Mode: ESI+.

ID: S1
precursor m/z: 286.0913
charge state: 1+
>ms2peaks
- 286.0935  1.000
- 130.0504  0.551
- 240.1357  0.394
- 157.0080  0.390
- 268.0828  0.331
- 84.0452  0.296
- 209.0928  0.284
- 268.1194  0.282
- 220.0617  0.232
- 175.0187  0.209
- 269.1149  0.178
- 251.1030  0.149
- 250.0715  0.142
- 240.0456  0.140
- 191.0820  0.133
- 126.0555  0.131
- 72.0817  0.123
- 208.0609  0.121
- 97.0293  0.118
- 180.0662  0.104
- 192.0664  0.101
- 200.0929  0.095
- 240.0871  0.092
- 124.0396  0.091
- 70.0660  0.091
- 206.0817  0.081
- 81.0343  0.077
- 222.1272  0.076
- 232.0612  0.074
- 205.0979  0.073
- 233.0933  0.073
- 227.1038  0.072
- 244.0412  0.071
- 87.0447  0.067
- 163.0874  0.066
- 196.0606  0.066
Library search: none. No confident formula. Losses from the precursor: H2O to 268.0828, 2 H2O to 250.0715, CH2O2 to 240.0871, C3H2O3 to 200.0929. Low-mass fragments fit 130.0504 C5H8NO3+, 126.0555 C6H8NO2+, 124.0396 C6H6NO2+, 97.0293 C5H5O2+, 87.0447 C4H7O2+, 84.0452 C4H6NO+, 81.0343 C5H5O+, 70.0660 C4H8N+. Possible markers: 84.0452 (glutamate or glutamine fragment), 70.0660 (proline immonium). It comes off at 178 s.

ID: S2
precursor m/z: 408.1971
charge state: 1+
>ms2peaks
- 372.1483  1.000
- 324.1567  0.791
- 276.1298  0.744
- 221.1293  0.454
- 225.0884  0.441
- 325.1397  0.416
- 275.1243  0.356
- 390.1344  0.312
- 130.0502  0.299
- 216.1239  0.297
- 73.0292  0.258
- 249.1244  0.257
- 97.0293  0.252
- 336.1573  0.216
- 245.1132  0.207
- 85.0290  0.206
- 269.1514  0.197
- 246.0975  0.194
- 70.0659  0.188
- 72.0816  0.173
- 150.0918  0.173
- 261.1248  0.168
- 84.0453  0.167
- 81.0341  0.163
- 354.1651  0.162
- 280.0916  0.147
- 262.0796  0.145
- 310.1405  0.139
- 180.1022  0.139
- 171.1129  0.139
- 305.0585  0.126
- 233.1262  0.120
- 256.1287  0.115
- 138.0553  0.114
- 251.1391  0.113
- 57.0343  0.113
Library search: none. No confident formula. Low-mass fragments fit 150.0918 C9H12NO+, 138.0553 C7H8NO2+, 130.0502 C5H8NO3+, 97.0293 C5H5O2+, 85.0290 C4H5O2+, 84.0453 C4H6NO+, 81.0341 C5H5O+, 73.0292 C3H5O2+, 72.0816 C4H10N+, 70.0659 C4H8N+. Possible markers: 84.0453 (glutamate or glutamine fragment), 70.0659 (proline immonium). It comes off at 178 s.

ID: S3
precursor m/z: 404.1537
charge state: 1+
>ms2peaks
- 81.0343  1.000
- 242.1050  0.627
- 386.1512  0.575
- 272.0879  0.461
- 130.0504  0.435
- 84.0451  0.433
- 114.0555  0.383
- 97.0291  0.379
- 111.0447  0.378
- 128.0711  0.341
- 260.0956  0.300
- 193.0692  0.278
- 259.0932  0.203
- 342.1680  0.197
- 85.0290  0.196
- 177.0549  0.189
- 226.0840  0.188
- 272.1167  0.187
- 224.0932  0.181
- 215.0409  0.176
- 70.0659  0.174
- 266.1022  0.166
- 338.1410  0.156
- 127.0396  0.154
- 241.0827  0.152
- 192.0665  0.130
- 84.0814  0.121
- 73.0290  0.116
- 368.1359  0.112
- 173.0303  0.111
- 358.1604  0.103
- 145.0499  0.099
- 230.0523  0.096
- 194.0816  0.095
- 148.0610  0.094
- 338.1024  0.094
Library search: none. No confident formula. Low-mass fragments fit 148.0610 C5H10NO4+, 130.0504 C5H8NO3+, 128.0711 C6H10NO2+, 127.0396 C6H7O3+, 114.0555 C5H8NO2+, 111.0447 C6H7O2+, 97.0291 C5H5O2+, 85.0290 C4H5O2+, 84.0814 C5H10N+, 84.0451 C4H6NO+, 81.0343 C5H5O+, 73.0290 C3H5O2+, 70.0659 C4H8N+. Possible markers: 84.0451 (glutamate or glutamine fragment), 70.0659 (proline immonium). It comes off at 178 s.

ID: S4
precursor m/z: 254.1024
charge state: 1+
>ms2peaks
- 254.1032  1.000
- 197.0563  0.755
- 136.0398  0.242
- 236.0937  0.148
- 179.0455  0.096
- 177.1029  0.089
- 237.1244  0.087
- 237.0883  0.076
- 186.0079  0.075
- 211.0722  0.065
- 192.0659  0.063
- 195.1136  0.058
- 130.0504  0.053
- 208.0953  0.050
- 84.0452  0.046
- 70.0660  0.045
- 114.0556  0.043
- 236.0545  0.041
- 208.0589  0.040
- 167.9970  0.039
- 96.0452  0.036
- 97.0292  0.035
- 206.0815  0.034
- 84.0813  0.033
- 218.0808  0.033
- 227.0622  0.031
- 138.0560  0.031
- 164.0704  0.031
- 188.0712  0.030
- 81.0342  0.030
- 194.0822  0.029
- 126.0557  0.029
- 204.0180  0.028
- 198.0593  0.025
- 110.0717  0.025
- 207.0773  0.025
Ion formula probably C12H16NO5+. This scan alone may not settle the call. It comes off at 178 s.

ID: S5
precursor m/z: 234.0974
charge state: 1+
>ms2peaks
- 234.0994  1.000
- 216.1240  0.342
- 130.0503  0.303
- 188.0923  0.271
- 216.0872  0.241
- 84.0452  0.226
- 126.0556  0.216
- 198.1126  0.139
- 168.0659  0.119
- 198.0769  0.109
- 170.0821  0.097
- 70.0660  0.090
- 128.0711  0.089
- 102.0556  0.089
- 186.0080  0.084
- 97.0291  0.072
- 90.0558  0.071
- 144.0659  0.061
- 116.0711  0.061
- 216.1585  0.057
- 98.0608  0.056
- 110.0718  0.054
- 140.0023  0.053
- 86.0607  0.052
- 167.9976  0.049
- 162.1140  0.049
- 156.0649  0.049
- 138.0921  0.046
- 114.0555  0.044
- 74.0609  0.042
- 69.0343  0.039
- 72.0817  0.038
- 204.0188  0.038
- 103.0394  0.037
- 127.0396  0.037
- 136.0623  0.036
Ion formula C9H16NO6+; adduct and structure open. (p = 1.00). It comes off at 178 s.
Peak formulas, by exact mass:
- 234.0994: C9H16NO6+ (precursor)
- 216.0872: C9H14NO5+ (H2O lost)
- 198.0769: C9H12NO4+ (2 H2O lost)
- 188.0923: C8H14NO4+ (CH2O2 lost)
- 170.0821: C8H12NO3+ (CH2O2 + H2O lost)
- 168.0659: C8H10NO3+ (CH6O3 lost)
- 162.1140: C7H16NO3+ (C2O3 lost)
- 144.0659: C6H10NO3+ (C3H6O3 lost)
- 138.0921: C8H12NO+ (CH4O5 lost)
- 130.0503: C5H8NO3+
- 128.0711: C6H10NO2+
- 127.0396: C6H7O3+
- 126.0556: C6H8NO2+
- 116.0711: C5H10NO2+
- 114.0555: C5H8NO2+
- 103.0394: C4H7O3+
- 102.0556: C4H8NO2+
- 98.0608: C5H8NO+
- 97.0291: C5H5O2+
- 90.0558: C3H8NO2+
- 86.0607: C4H8NO+
- 84.0452: C4H6NO+
- 74.0609: C3H8NO+
- 72.0817: C4H10N+
- 70.0660: C4H8N+
- 69.0343: C4H5O+

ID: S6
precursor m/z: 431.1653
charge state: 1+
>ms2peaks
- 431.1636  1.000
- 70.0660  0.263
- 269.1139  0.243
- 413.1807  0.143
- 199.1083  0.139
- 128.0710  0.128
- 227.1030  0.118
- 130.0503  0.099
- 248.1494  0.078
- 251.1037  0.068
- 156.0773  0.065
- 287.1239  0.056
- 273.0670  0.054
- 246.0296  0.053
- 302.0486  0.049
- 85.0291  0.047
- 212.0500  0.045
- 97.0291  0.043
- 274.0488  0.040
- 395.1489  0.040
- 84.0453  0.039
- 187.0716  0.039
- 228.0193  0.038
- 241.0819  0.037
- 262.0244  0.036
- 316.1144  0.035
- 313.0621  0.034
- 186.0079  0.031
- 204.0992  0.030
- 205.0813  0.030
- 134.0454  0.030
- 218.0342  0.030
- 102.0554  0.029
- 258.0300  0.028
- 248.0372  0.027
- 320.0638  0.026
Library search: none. No confident formula. Losses from the precursor: C6H10O5 to 269.1139, C6H12O6 to 251.1037. Low-mass fragments fit 156.0773 C6H10N3O2+, 130.0503 C5H8NO3+, 128.0710 C6H10NO2+, 102.0554 C4H8NO2+, 97.0291 C5H5O2+, 85.0291 C4H5O2+, 84.0453 C4H6NO+, 70.0660 C4H8N+. Possible markers: 70.0660 (proline immonium). It comes off at 179 s.

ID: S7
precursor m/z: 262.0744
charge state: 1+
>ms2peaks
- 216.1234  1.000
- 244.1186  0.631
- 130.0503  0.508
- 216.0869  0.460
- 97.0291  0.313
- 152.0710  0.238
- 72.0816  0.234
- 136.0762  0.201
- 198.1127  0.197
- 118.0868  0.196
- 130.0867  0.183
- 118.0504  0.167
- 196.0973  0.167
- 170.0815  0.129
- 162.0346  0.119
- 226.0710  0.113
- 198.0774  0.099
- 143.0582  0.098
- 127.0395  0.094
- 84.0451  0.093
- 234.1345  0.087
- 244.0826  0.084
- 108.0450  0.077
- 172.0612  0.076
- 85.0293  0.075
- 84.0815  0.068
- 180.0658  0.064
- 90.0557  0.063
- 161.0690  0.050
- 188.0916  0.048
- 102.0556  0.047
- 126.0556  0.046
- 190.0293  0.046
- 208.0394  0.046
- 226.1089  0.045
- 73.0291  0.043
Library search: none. No confident formula. Low-mass fragments fit 172.0612 C7H10NO4+, 170.0815 C8H12NO3+, 152.0710 C8H10NO2+, 136.0762 C8H10NO+, 130.0867 C6H12NO2+, 130.0503 C5H8NO3+, 127.0395 C6H7O3+, 118.0868 C5H12NO2+, 118.0504 C4H8NO3+, 108.0450 C6H6NO+, 97.0291 C5H5O2+, 90.0557 C3H8NO2+, 85.0293 C4H5O2+, 84.0815 C5H10N+, 84.0451 C4H6NO+, 72.0816 C4H10N+. Possible markers: 136.0762 (tyrosine immonium). It comes off at 179 s.

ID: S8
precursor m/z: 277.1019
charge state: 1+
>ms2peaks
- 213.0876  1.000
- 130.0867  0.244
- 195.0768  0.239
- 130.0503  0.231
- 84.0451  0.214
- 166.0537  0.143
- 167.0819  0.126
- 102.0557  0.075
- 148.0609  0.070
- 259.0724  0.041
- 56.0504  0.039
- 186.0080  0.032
[M+H]+ of C10H16N2O7; a weak lead is .gamma.-Glutamyl-L-glutamic Acid, NC(CCC(=O)NC(CCC(=O)O)C(=O)O)C(=O)O or something close to it. (p = 0.55). It comes off at 179 s.
Peak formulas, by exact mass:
- 213.0876: C9H13N2O4+ (CH2O2 + H2O lost)
- 195.0768: C9H11N2O3+ (CH6O4 lost)
- 167.0819: C8H11N2O2+
- 148.0609: C5H10NO4+
- 130.0867: C6H12NO2+
- 130.0503: C5H8NO3+
- 102.0557: C4H8NO2+
- 84.0451: C4H6NO+

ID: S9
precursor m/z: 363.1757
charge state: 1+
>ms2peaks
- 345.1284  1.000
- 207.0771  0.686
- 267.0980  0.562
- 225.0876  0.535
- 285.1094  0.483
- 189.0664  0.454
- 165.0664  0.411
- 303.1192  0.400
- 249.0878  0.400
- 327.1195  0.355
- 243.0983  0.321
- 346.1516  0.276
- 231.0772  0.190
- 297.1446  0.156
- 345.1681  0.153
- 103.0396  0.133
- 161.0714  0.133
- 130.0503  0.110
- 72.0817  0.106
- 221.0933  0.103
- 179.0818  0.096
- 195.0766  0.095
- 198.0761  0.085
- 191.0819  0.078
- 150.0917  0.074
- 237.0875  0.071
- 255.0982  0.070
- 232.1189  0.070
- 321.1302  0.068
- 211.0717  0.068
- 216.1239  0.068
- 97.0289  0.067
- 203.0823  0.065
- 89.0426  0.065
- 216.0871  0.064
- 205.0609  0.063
Ion formula probably C15H27N2O8+. Another ion of the same compound would help confirm this. (p = 0.56). It comes off at 179 s.
Peak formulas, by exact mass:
- 346.1516: C15H24NO8+ (NH3 lost)
- 345.1681: C15H25N2O7+ (H2O lost)
- 321.1302: C12H21N2O8+ (C3H6 lost)
- 303.1192: C12H19N2O7+ (C3H8O lost)
- 285.1094: C12H17N2O6+ (C3H10O2 lost)
- 267.0980: C12H15N2O5+ (C3H12O3 lost)
- 249.0878: C12H13N2O4+
- 243.0983: C10H15N2O5+
- 232.1189: C10H18NO5+
- 231.0772: C12H11N2O3+
- 216.1239: C10H18NO4+
- 216.0871: C9H14NO5+
- 198.0761: C9H12NO4+
- 195.0766: C9H11N2O3+
- 191.0819: C10H11N2O2+
- 189.0664: C10H9N2O2+
- 179.0818: C9H11N2O2+
- 165.0664: C8H9N2O2+
- 161.0714: C9H9N2O+
- 150.0917: C9H12NO+
- 130.0503: C5H8NO3+
- 103.0396: C4H7O3+
- 97.0289: C5H5O2+
- 72.0817: C4H10N+

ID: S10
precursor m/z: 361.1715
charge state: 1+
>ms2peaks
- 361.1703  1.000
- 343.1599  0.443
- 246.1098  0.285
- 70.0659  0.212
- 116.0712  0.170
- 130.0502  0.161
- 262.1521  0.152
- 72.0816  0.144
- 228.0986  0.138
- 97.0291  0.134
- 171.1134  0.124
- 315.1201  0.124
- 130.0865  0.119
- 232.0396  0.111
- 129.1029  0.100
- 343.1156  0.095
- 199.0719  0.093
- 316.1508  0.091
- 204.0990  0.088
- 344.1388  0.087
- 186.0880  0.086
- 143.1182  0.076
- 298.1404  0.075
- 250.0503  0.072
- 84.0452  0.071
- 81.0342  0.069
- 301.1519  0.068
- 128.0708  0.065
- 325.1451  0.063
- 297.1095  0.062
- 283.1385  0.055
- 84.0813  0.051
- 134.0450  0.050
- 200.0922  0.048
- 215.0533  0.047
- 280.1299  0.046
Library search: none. No confident formula. Losses from the precursor: CH3NO to 316.1508, C2H4O2 to 301.1519. Low-mass fragments fit 171.1134 C8H15N2O2+, 143.1182 C7H15N2O+, 130.0865 C6H12NO2+, 130.0502 C5H8NO3+, 129.1029 C6H13N2O+, 128.0708 C6H10NO2+, 116.0712 C5H10NO2+, 97.0291 C5H5O2+, 84.0813 C5H10N+, 84.0452 C4H6NO+, 81.0342 C5H5O+, 72.0816 C4H10N+, 70.0659 C4H8N+. Possible markers: 84.0452 (glutamate or glutamine fragment), 70.0659 (proline immonium). It comes off at 179 s.

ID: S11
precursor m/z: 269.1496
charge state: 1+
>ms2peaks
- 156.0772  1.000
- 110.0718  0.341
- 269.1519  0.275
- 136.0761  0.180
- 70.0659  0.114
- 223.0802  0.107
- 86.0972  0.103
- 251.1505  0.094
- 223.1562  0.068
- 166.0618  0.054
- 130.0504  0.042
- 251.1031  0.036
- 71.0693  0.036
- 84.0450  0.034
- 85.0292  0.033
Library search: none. No confident formula. Low-mass fragments fit 136.0761 C8H10NO+, 110.0718 C5H8N3+, 86.0972 C5H12N+, 70.0659 C4H8N+. Possible markers: 136.0761 (tyrosine immonium), 110.0718 (histidine immonium). It comes off at 179 s.

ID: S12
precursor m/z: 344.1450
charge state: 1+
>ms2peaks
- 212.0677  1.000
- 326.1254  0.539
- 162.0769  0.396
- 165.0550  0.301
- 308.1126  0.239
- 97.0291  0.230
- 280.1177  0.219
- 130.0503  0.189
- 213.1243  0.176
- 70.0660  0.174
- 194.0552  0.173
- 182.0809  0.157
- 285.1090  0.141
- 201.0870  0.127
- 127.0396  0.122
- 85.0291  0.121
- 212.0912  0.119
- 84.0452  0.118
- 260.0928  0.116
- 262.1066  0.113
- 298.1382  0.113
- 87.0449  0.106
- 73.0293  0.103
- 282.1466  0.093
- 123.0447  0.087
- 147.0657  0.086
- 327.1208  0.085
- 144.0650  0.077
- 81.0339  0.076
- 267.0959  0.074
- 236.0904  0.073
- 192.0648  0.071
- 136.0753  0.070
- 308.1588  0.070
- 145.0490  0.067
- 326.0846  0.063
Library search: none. No confident formula. Low-mass fragments fit 162.0769 C6H12NO4+, 147.0657 C6H11O4+, 130.0503 C5H8NO3+, 127.0396 C6H7O3+, 123.0447 C7H7O2+, 97.0291 C5H5O2+, 87.0449 C4H7O2+, 85.0291 C4H5O2+, 84.0452 C4H6NO+, 81.0339 C5H5O+, 73.0293 C3H5O2+, 70.0660 C4H8N+. Possible markers: 70.0660 (proline immonium). It comes off at 179 s.

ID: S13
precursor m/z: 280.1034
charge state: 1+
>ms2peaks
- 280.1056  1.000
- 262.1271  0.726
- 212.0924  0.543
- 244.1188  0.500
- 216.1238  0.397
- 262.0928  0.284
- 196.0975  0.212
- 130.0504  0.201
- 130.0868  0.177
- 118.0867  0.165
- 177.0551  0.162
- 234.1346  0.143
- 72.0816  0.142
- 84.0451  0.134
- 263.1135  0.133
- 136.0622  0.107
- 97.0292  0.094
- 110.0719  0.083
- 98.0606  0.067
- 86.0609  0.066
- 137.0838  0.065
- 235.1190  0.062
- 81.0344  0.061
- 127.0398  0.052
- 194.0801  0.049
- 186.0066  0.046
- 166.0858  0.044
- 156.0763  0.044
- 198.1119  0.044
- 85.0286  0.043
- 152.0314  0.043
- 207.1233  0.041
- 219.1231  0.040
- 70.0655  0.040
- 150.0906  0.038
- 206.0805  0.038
Ion formula probably C10H18NO8+. Another ion of the same compound would help confirm this. It comes off at 180 s.

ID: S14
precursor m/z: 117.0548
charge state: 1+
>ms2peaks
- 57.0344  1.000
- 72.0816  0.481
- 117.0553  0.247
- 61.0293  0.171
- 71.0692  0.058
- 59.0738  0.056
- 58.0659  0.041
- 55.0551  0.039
C5H9O3+; most likely C5H8O3 as [M+H]+. No structure assigned. (p = 0.84). It comes off at 180 s.
Peak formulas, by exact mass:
- 117.0553: C5H9O3+ (precursor)
- 61.0293: C2H5O2+ (C3H4O lost)
- 57.0344: C3H5O+ (C2H4O2 lost)

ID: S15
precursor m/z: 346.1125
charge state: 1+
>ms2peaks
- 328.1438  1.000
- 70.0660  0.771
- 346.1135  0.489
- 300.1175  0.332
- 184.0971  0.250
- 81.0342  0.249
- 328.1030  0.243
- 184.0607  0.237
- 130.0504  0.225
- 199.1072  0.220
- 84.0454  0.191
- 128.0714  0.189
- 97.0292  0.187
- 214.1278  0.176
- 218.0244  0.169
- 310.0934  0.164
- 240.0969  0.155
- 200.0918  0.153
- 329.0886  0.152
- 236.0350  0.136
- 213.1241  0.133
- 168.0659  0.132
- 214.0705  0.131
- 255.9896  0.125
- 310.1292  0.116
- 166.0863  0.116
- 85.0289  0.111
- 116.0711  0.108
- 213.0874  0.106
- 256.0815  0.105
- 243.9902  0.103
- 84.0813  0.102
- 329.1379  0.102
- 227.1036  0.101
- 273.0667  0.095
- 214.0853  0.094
Ion formula probably C14H20NO9+. Another ion of the same compound would help confirm this. It comes off at 180 s.

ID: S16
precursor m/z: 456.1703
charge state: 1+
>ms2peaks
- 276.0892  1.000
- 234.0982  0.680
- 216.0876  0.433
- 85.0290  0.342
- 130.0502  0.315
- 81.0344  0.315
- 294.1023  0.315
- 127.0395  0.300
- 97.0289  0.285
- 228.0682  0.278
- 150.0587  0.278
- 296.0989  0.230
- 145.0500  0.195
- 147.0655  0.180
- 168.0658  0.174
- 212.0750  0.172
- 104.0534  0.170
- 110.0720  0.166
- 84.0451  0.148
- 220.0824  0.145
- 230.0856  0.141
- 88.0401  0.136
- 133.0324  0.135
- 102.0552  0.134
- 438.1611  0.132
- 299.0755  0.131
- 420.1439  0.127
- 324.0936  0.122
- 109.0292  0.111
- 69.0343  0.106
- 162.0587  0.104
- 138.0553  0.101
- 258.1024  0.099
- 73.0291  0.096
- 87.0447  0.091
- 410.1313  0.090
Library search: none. No confident formula. Losses from the precursor: H2O to 438.1611. Low-mass fragments fit 145.0500 C6H9O4+, 138.0553 C7H8NO2+, 130.0502 C5H8NO3+, 127.0395 C6H7O3+, 110.0720 C5H8N3+, 109.0292 C6H5O2+, 102.0552 C4H8NO2+, 97.0289 C5H5O2+, 88.0401 C3H6NO2+, 87.0447 C4H7O2+, 85.0290 C4H5O2+, 84.0451 C4H6NO+, 81.0344 C5H5O+, 73.0291 C3H5O2+, 69.0343 C4H5O+. Possible markers: 110.0720 (histidine immonium). It comes off at 180 s.

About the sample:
Source given for the study: cereal vinegar sediment (food)
Instrument: Q Exactive HF-X
Study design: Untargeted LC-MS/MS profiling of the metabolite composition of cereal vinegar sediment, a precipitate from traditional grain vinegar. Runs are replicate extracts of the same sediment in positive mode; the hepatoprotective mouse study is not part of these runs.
Extract: 80% methanol
Material: cereal vinegar sediment
Method: positive mode, HSS T3, Q Exactive HF-X
Study: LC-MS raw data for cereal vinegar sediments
Tags: cereal vinegar sediment, LC-MS
